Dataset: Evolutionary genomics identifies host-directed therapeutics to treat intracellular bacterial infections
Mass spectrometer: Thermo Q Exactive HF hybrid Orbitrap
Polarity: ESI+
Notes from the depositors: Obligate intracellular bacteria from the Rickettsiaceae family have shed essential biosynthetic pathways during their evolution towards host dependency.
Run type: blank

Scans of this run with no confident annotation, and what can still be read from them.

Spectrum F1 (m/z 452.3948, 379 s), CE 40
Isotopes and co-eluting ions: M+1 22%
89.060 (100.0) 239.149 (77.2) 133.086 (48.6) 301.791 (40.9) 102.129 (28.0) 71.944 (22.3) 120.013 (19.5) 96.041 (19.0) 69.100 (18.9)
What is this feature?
Ion formula C24H54NO6+; adduct and structure open. This scan alone may not settle the call.

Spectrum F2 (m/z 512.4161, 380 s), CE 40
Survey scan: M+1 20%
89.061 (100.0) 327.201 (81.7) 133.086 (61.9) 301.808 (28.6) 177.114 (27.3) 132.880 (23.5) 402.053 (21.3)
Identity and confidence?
C26H58NO8+; most likely C26H54O8 as [M+NH4]+. No structure assigned. This scan alone may not settle the call. Estimated probability 0.76.
Possible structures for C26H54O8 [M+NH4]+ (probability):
  Dodecylheptaglycol, CCCCCCCCCCCCOCCOCCOCCOCCOCCOCCOCCO 33%
  CCCCCCOCCOCCOCCOCCOCCOCCOCCOCCCCCC 8%
  CCCCCCCOCCOCCOCCOCCOCCOCCOCCOCCCCC 6%
  other 53%

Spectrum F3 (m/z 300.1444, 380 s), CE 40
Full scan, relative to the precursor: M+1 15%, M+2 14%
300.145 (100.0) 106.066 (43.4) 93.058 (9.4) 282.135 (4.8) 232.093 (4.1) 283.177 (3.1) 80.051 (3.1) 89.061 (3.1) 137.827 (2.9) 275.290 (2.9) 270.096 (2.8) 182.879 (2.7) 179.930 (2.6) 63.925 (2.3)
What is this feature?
Precursor loses H2O to 282.135. Ranked ion formulas (unconfirmed): C14H22NO6+ (score 0.94, explains 47%). Top candidate: [M+H]+ of C14H21NO6. Under C14H22NO6+: fragments: 282.135 C14H20NO5+, 106.066 C7H8N+, 89.061 C4H9O2+, 80.051 C5H6N+.

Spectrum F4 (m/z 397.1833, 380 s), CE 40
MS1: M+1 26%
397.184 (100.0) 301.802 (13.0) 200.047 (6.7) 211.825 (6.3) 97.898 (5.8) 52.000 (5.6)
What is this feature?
Ion formula C18H30NaO8+; adduct and structure open. This ion alone may not settle the call.

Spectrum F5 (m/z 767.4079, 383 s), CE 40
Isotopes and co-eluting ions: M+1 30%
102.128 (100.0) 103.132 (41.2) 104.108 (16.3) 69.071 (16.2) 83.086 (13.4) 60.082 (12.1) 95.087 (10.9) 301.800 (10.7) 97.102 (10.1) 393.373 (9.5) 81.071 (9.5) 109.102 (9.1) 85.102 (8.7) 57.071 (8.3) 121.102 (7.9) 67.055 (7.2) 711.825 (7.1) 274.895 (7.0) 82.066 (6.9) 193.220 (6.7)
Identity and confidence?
By mass alone: 104.108 C5H14NO+, 102.128 C6H16N+, 97.102 C7H13+, 83.086 C6H11+, 81.071 C6H9+. Commonly read as 104.108 (choline), though other structures fit.

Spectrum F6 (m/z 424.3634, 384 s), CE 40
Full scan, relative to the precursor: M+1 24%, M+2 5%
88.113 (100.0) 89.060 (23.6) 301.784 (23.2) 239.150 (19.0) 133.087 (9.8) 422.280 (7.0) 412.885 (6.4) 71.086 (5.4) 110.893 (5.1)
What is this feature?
Fragments: 239.150 C10H23O6+, 71.086 C5H11+. Ion formula probably C22H50NO6+. Likely class: Organooxygen compounds. Estimated probability 0.87.

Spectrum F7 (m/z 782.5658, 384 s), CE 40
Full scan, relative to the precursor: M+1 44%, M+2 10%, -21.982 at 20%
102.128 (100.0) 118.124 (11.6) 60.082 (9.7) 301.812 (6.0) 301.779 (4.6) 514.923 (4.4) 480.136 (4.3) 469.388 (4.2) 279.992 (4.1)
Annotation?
C42H82NNaO8P+; most likely C42H82NO8P as [M+Na]+. No structure assigned. Likely class: Glycerophospholipids. This ion alone may not settle the call. Estimated probability 0.86.

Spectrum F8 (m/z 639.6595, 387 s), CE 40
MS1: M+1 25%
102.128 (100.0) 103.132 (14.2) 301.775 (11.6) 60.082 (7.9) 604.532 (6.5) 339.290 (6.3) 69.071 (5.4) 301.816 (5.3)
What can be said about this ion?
By mass alone: 102.128 C6H16N+, 60.082 C3H10N+.

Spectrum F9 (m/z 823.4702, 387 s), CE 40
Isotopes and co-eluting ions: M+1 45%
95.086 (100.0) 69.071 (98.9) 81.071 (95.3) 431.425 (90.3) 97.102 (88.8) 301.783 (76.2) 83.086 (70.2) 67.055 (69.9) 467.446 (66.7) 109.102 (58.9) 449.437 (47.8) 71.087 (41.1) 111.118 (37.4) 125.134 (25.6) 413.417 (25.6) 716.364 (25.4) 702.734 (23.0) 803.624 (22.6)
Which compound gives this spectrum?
By mass alone: 97.102 C7H13+, 95.086 C7H11+, 83.086 C6H11+, 81.071 C6H9+, 69.071 C5H9+.

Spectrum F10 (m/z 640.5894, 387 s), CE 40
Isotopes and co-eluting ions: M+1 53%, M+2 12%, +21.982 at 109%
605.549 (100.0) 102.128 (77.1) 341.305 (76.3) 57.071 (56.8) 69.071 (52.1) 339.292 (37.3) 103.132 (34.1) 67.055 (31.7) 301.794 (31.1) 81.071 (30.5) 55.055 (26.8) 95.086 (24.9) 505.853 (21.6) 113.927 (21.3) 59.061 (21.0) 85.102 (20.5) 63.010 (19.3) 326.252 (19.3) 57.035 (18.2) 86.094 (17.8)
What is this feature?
Peaks explained: 339.292 C21H39O3+, 81.071 C6H9+, 69.071 C5H9+, 67.055 C5H7+, 57.071 C4H9+, 55.055 C4H7+. Ion formula C39H78NO5+; adduct and structure open. Likely class: Glycerolipids. Estimated probability 0.99.

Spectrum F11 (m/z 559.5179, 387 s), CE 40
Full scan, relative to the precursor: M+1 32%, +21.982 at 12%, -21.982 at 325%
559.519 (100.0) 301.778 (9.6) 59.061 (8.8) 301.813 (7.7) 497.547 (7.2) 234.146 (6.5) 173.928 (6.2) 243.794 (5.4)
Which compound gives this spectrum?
Likely inorganic or metal-containing ion. Estimated probability 0.65.

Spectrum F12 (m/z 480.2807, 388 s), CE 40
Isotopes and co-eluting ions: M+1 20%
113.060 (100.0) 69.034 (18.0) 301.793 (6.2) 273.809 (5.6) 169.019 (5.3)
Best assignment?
Fragment formulas: 113.060 C6H9O2+, 69.034 C4H5O+. [M+NH4]+ of C22H38O10; best candidate, uncertain: C=C(C)C(=O)OCCOCCOCCOCCOCCOCCOCCOC(=O)C(=C)C. Likely class: Carboxylic acids and derivatives. Estimated probability 0.54.
Possible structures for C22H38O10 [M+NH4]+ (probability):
  C=C(C)C(=O)OCCOCCOCCOCCOCCOCCOCCOC(=O)C(=C)C 54%
  other 46%

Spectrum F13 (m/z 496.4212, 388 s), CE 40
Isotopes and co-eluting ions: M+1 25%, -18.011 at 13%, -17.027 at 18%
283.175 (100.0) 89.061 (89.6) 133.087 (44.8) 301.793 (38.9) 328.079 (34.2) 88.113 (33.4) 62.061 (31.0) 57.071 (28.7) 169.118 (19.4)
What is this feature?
Ion formula C26H58NO7+; adduct and structure open. Likely class: Organooxygen compounds. Estimated probability 0.97.

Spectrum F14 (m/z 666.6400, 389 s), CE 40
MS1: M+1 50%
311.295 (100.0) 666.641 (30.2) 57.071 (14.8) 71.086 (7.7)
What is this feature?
Ion formula C42H84NO4+; adduct and structure open.

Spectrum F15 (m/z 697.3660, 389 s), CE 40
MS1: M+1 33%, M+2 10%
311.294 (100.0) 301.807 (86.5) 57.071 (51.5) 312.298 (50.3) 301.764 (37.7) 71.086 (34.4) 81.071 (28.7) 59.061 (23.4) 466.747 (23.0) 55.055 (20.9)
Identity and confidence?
By mass alone: 71.086 C5H11+, 59.061 C2H7N2+.
